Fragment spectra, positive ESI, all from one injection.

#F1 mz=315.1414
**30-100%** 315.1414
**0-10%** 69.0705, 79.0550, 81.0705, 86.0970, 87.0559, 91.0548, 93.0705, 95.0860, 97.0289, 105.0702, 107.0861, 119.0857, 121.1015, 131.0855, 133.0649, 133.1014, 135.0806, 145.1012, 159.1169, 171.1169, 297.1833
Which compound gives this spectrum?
Small ions: 171.1169 C13H15+, 159.1169 C12H15+, 145.1012 C11H13+, 135.0806 C9H11O+, 133.1014 C10H13+, 131.0855 C10H11+, 121.1015 C9H13+, 119.0857 C9H11+, 107.0861 C8H11+, 105.0702 C8H9+, 97.0289 C5H5O2+, 95.0860 C7H11+, 93.0705 C7H9+, 91.0548 C7H7+, 87.0559 C3H7N2O+, 86.0970 C5H12N+, 81.0705 C6H9+, 79.0550 C6H7+, 69.0705 C5H9+. Possible markers: 91.0548 (benzyl or tropylium), 86.0970 (leucine or isoleucine immonium). Tentative formulas, best first: C11H19N6O5+ (score 0.09, explains 87%). Collision energy 27.5.

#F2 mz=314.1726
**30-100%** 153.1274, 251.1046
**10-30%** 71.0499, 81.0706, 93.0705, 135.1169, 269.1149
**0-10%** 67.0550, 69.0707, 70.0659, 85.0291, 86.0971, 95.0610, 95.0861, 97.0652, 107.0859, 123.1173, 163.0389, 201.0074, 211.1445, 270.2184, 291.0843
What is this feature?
Losses from the precursor: C2H7N to 269.1149. Small ions: 153.1274 C10H17O+, 135.1169 C10H15+, 123.1173 C9H15+, 107.0859 C8H11+, 95.0861 C7H11+, 95.0610 C5H7N2+, 93.0705 C7H9+, 85.0291 C4H5O2+, 81.0706 C6H9+, 70.0659 C4H8N+. Collision energy 27.5.

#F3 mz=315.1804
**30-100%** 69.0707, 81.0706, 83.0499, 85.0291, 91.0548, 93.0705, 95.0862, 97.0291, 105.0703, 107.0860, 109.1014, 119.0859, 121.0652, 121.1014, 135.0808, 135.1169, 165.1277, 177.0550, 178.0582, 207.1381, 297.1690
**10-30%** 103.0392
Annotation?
Losses from the precursor: C6H12O6 to 135.1169. Small ions: 165.1277 C11H17O+, 135.1169 C10H15+, 135.0808 C9H11O+, 121.1014 C9H13+, 121.0652 C8H9O+, 119.0859 C9H11+, 109.1014 C8H13+, 107.0860 C8H11+, 105.0703 C8H9+, 103.0392 C4H7O3+, 97.0291 C5H5O2+, 95.0862 C7H11+, 93.0705 C7H9+, 91.0548 C7H7+, 85.0291 C4H5O2+, 83.0499 C5H7O+, 81.0706 C6H9+. Possible markers: 91.0548 (benzyl or tropylium). Collision energy 27.5.

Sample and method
Species named by the depositors: Solidago canadensis
Mass spectrometer: Q Exactive
Data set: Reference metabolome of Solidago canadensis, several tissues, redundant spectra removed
